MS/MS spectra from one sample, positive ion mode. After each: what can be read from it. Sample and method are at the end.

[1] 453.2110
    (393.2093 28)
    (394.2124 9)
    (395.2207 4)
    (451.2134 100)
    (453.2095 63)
The ion is C18H38KO10+. This ion alone may not settle the call. RT 3.2 min.

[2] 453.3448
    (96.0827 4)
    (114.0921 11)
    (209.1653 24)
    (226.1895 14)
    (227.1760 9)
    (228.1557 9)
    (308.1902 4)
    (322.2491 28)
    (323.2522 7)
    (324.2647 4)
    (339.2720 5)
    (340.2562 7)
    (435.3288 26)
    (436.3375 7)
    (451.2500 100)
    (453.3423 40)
Tentative composition C24H45N4O4+. Confidence 0.75. RT 3.5 min.
Peak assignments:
- 453.3423 = C24H45N4O4+ precursor
- 435.3288 = C24H43N4O3+ (loss of H2O)
- 340.2562 = C18H34N3O3+ (loss of C6H11NO)
- 339.2720 = C18H35N4O2+ (loss of C6H10O2)
- 227.1760 = C12H23N2O2+
- 226.1895 = C12H24N3O+
- 209.1653 = C12H21N2O+
- 114.0921 = C6H12NO+

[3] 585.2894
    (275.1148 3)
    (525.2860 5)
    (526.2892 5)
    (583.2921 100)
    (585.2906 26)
The ion is C24H50KO13+. This ion alone may not settle the call. Much of the strong signal is not assigned to this ion. RT 3.6 min.

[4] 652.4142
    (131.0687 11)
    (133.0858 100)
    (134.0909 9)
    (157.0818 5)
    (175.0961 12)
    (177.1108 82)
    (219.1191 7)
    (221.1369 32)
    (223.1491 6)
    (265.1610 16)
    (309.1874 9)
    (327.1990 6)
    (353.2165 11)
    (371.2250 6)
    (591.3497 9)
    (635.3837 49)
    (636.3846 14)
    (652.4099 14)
Likely HO-PEG14-OH, OCCOCCOCCOCCOCCOCCOCCOCCOCCOCCOCCOCCOCCOCCO (C28H58O15, [M+NH4]+). Confidence 0.83. RT 3.7 min.
Candidates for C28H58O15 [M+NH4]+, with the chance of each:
- HO-PEG14-OH, OCCOCCOCCOCCOCCOCCOCCOCCOCCOCCOCCOCCOCCOCCO: 0.83
- something else: 0.17
Peak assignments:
- 652.4099 = C28H62NO15+ precursor
- 635.3837 = C28H59O15+ (loss of NH3)
- 371.2250 = C16H35O9+ (piece *OCCOCCOCCOCCOCCOCCOCCOCCO)
- 353.2165 = C16H33O8+ (piece *CCOCCOCCOCCOCCOCCOCCOCCO)
- 265.1610 = C19H21O+
- 223.1491 = C17H19+
- 221.1369 = C10H21O5+ (piece *CCOCCOCCOCCOCCO)
- 219.1191 = C17H15+
- 175.0961 = C8H15O4+
- 131.0687 = C6H11O3+

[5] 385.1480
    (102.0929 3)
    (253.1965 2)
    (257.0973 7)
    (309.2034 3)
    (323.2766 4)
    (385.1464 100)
The ion is C16H26NaO9+. This ion alone may not settle the call. RT 4.2 min.

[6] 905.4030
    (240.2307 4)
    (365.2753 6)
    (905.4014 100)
Tentative composition C40H66NaO21+. This ion alone may not settle the call. RT 6.0 min.

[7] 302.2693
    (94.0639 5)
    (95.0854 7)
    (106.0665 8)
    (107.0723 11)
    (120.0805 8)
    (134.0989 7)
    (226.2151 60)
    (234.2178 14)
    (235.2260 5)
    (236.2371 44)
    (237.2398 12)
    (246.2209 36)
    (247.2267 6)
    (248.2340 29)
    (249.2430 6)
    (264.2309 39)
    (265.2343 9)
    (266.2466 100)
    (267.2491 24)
Tentative composition C17H36NO3+. Confidence 0.51. RT 6.0 min.
Peak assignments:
- 266.2466 = C17H32NO+ (loss of 2 H2O)
- 236.2371 = C16H30N+ (loss of CH6O3)
- 226.2151 = C14H28NO+ (loss of C3H8O2)
- 120.0805 = C8H10N+ (loss of C9H26O3)
- 106.0665 = C7H8N+ (loss of C10H28O3)
- 95.0854 = C7H11+
- 94.0639 = C6H8N+

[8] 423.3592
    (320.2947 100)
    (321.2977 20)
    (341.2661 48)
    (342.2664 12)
Tentatively CCCCCC=CCC=CCCCCCCCC(=O)NCCC[N+](C)(C)CC(=O)[O-] or a related isomer (C25H46N2O3, [M+H]+). Likely class: Carboxylic acids and derivatives. Confidence 0.65. RT 7.3 min.
Candidates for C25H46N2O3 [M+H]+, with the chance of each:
- CCCCCC=CCC=CCCCCCCCC(=O)NCCC[N+](C)(C)CC(=O)[O-]: 0.65
- something else: 0.35
Peak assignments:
- 320.2947 = C21H38NO+ (loss of C4H9NO2)

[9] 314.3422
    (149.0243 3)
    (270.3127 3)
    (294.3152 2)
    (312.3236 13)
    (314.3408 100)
The ion is C20H44NO+. RT 8.0 min.

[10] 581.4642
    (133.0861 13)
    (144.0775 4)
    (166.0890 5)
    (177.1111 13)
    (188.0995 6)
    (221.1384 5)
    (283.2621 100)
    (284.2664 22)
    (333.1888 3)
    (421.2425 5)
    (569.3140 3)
Tentatively CCCCCCCCCCCCCCCOCCOCCOCCOCCOCCOCCOCCOCCO or a related isomer (C31H64O9, [M+H]+). Confidence 0.56. RT 9.8 min.
Candidates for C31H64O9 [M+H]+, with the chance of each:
- CCCCCCCCCCCCCCCOCCOCCOCCOCCOCCOCCOCCOCCO: 0.56
- something else: 0.44
Peak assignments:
- 283.2621 = C18H35O2+

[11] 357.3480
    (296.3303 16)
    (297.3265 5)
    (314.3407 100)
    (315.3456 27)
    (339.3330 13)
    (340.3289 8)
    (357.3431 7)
Losses from the precursor: HNCO to 314.3407. Tentative formulas, best first: C21H45N2O2+ 0.56. Top candidate: [M+H]+ of C21H44N2O2. Under C21H45N2O2+: assigned ions: 339.3330 C21H43N2O+, 314.3407 C20H44NO+, 297.3265 C19H41N2+, 296.3303 C20H42N+. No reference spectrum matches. RT 10.1 min.

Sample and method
Species named by the depositors: Homo sapiens
MS platform: maXis
Material: child mattress dust
Health: no asthma
Title: Mattress Dust
